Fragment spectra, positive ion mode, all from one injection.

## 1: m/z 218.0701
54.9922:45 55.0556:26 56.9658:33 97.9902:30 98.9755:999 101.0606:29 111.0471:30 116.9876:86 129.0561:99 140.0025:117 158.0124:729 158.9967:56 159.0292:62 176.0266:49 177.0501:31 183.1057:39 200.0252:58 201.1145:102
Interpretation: Reads as calcium adduct ion (CaC7H16NO4+). Elutes at 11.5 min.

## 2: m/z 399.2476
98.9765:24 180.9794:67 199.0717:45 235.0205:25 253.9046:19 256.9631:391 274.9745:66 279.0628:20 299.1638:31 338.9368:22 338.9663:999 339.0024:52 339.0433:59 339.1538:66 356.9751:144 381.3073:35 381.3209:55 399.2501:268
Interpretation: Ion formula probably C18H40O7P+. Some main peaks are unassigned, so the spectrum may be mixed. Elutes at 11.9 min.

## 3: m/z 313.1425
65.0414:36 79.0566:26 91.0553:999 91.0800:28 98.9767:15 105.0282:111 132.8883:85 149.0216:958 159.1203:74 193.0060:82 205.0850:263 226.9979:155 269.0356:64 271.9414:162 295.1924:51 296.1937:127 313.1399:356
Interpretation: Composition C19H21O4+; not identified further. This scan alone may not settle the call. Elutes at 11.5 min.

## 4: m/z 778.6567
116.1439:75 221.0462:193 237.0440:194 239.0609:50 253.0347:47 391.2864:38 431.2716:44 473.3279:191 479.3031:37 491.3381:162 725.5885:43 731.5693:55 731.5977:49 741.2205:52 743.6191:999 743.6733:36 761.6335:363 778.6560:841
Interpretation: Mass differences fit NH3 to 761.6335, H2O + NH3 to 743.6191. Small ions: 116.1439 C7H18N+. Elutes at 11.0 min.

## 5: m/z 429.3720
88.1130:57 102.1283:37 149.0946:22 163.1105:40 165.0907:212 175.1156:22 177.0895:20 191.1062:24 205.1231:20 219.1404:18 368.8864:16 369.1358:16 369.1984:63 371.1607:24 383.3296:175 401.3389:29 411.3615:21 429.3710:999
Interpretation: Composition C29H49O2+; not identified further. Likely class: Prenol lipids. This scan alone may not settle the call. Elutes at 12.1 min.
Chance of each structure for C29H48O2 [M+H]+: Cc1c(C)c2c(c(C)c1O)CCC(C)(C=CCC(C)CCCC(C)CCCC(C)C)O2 0.23 | not listed 0.77
Fragment ions: 165.0907: C10H13O2+ | 191.1062: C12H15O2+ | 205.1231: C13H17O2+ | 383.3296: C27H43O+ (loss of C2H6O) | 401.3389: C27H45O2+ (loss of C2H4) | 411.3615: C29H47O+ (loss of H2O) | 429.3710: C29H49O2+ (precursor)

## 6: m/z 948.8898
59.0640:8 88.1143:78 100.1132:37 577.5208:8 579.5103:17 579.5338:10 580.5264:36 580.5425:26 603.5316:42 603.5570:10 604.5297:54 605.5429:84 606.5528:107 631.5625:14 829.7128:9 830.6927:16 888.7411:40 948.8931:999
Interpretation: Ion formula probably C60H118NO6+. This scan alone may not settle the call. Elutes at 10.9 min.

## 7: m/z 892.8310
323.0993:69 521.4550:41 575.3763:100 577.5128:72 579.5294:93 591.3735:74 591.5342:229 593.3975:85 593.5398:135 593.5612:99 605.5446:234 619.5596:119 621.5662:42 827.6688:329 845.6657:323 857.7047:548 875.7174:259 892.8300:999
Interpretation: Ion formula probably C56H110NO6+. Elutes at 11.0 min.

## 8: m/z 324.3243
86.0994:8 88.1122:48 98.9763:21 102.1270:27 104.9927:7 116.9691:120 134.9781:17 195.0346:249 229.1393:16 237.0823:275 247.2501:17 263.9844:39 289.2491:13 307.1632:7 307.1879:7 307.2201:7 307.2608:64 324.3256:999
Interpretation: Small ions: 102.1270 C6H16N+, 88.1122 C5H14N+. Elutes at 14.4 min.

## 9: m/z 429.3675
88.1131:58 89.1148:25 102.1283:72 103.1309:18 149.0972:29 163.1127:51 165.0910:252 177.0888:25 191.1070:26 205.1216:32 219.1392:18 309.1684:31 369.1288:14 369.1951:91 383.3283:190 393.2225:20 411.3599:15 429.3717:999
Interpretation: Mass differences fit C2H6O to 383.3283. Small ions: 163.1127 C11H15O+, 102.1283 C6H16N+, 88.1131 C5H14N+. Elutes at 11.4 min.

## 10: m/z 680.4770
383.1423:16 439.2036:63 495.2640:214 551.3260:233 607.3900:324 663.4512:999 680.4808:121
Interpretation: [M+NH4]+ of C42H63O4P; probably Tris(2,4-di-tert-butylphenyl)phosphate, CC(C)(C)c1ccc(OP(=O)(Oc2ccc(C(C)(C)C)cc2C(C)(C)C)Oc2ccc(C(C)(C)C)cc2C(C)(C)C)c(C(C)(C)C)c1 or a near isomer. Likely class: Organic phosphoric acids and derivatives. Elutes at 15.1 min.
Chance of each structure for C42H63O4P [M+NH4]+: Tris(2,4-di-tert-butylphenyl)phosphate, CC(C)(C)c1ccc(OP(=O)(Oc2ccc(C(C)(C)C)cc2C(C)(C)C)Oc2ccc(C(C)(C)C)cc2C(C)(C)C)c(C(C)(C)C)c1 0.36 | tris(3,5-ditert-butylphenyl) phosphate, CC(C)(C)c1cc(OP(=O)(Oc2cc(C(C)(C)C)cc(C(C)(C)C)c2)Oc2cc(C(C)(C)C)cc(C(C)(C)C)c2)cc(C(C)(C)C)c1 0.04 | not listed 0.60
Fragment ions: 439.2036: C26H32O4P+ | 495.2640: C30H40O4P+ | 551.3260: C34H48O4P+ | 607.3900: C38H56O4P+ (loss of C4H11N) | 663.4512: C42H64O4P+ (loss of NH3) | 680.4808: C42H67NO4P+ (precursor)

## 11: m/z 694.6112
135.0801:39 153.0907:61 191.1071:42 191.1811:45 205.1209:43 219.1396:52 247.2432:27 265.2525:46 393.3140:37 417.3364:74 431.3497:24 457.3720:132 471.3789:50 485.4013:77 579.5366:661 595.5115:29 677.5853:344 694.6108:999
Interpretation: Formula candidates: C46H80NO3+ (score 0.88, explains 74%). If right, neutral C46H76O3, [M+NH4]+. Assuming C46H80NO3+: fragments: 677.5853 C46H77O3+, 485.4013 C32H53O3+, 417.3364 C27H45O3+, 393.3140 C28H41O+, 265.2525 C18H33O+, 247.2432 C18H31+, 205.1209 C13H17O2+, 191.1071 C12H15O2+, 153.0907 C9H13O2+, 135.0801 C9H11O+. Mass differences fit NH3 to 677.5853. Elutes at 10.2 min.

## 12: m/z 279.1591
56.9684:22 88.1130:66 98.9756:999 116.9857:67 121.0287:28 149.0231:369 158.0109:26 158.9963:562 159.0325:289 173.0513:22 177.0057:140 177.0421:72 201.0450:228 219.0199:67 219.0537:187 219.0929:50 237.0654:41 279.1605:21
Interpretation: Reads as calcium adduct ion (CaC10H27N2O4+). Elutes at 11.3 min.

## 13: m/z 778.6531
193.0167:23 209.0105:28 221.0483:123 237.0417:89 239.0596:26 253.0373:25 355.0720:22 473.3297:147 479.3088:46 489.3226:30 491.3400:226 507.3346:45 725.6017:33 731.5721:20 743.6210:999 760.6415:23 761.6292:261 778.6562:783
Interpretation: Mass differences fit NH3 to 761.6292, H2O + NH3 to 743.6210. Elutes at 17.2 min.

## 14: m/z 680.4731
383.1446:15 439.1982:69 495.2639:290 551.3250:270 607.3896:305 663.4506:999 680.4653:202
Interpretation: [M+NH4]+ of C42H63O4P; probably Tris(2,4-di-tert-butylphenyl)phosphate, CC(C)(C)c1ccc(OP(=O)(Oc2ccc(C(C)(C)C)cc2C(C)(C)C)Oc2ccc(C(C)(C)C)cc2C(C)(C)C)c(C(C)(C)C)c1 or a near isomer. Likely class: Organic phosphoric acids and derivatives. Elutes at 17.4 min.
Chance of each structure for C42H63O4P [M+NH4]+: Tris(2,4-di-tert-butylphenyl)phosphate, CC(C)(C)c1ccc(OP(=O)(Oc2ccc(C(C)(C)C)cc2C(C)(C)C)Oc2ccc(C(C)(C)C)cc2C(C)(C)C)c(C(C)(C)C)c1 0.36 | tris(3,5-ditert-butylphenyl) phosphate, CC(C)(C)c1cc(OP(=O)(Oc2cc(C(C)(C)C)cc(C(C)(C)C)c2)Oc2cc(C(C)(C)C)cc(C(C)(C)C)c2)cc(C(C)(C)C)c1 0.04 | not listed 0.60
Fragment ions: 495.2639: C30H40O4P+ | 551.3250: C34H48O4P+ | 607.3896: C38H56O4P+ (loss of C4H11N) | 663.4506: C42H64O4P+ (loss of NH3)

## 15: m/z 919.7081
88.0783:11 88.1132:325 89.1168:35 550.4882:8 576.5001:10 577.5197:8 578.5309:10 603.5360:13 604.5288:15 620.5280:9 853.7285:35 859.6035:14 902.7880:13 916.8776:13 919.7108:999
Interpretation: Ion formula probably C57H100KO6+. Another ion of the same compound would help confirm this. Elutes at 10.4 min.

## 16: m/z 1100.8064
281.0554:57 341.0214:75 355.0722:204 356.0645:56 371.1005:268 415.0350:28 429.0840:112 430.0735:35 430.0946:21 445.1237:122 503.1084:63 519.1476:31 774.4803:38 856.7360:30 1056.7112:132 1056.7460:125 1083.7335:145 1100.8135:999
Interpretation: Reads as siloxane background ion. This scan alone may not settle the call. Elutes at 10.6 min.

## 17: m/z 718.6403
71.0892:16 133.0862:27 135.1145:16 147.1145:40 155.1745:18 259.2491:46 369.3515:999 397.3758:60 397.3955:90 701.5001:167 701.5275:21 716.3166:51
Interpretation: Ion formula probably C49H82NO2+. The selected precursor is its M+2 isotope peak. Elutes at 11.0 min.

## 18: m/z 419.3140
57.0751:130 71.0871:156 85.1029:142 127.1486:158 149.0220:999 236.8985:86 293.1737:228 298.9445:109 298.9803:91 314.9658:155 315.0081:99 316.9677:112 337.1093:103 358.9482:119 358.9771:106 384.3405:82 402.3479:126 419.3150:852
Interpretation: C26H43O4+; most likely C26H42O4 as [M+H]+. No structure assigned. Elutes at 11.5 min.

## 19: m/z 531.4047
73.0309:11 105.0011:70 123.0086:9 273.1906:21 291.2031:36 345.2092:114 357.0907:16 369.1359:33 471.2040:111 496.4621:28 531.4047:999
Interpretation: [M+H]+ of C30H58O5S; probably CCCCCCCCCCCCOC(=O)CCSCCC(=O)OCCCCCCC(O)CCCCC or a near isomer. Elutes at 12.7 min.

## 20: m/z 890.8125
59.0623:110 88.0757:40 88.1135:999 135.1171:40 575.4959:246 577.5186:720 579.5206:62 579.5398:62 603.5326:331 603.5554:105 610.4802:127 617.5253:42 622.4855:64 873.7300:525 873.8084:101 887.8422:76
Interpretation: Composition C56H108NO6+; not identified further. This scan alone may not settle the call. Elutes at 10.2 min.

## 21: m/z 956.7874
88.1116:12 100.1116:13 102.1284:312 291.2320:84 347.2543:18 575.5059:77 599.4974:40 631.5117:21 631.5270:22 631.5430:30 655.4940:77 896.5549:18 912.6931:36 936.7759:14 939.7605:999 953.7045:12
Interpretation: Ion formula probably C59H106NO8+. Elutes at 10.3 min.
Fragment ions: 291.2320: C19H31O2+ | 655.4940: C41H67O6+ | 939.7605: C59H103O8+ (loss of NH3)

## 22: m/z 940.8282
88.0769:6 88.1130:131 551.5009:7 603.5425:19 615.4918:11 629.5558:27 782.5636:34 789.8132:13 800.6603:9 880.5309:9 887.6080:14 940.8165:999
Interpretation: Ion formula probably C60H110NO6+. Elutes at 10.1 min.
Fragment ions: 551.5009: C35H67O4+

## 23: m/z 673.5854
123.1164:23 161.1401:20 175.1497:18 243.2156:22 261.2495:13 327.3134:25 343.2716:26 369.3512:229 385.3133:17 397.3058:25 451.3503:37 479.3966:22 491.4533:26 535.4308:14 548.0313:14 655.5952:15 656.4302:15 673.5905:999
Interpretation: Tentatively the lipid CE 18:1 (C45H78O2, [M+Na]+). This scan alone may not settle the call. Elutes at 10.7 min.
Fragment ions: 123.1164: C9H15+ | 397.3058: C25H42NaO2+ | 673.5905: C45H78NaO2+ (precursor)

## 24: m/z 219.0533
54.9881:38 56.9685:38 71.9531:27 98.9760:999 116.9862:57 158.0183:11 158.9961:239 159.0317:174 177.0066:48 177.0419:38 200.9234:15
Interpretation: Reads as metal adduct ion. Elutes at 11.6 min.

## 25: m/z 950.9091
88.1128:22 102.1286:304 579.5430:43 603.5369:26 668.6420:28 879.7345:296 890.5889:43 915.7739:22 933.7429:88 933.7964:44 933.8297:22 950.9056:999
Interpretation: Ion formula probably C60H120NO6+. Elutes at 11.0 min.

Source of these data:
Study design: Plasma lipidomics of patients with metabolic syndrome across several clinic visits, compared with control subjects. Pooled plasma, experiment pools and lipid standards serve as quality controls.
Run type: pooled QC
Study: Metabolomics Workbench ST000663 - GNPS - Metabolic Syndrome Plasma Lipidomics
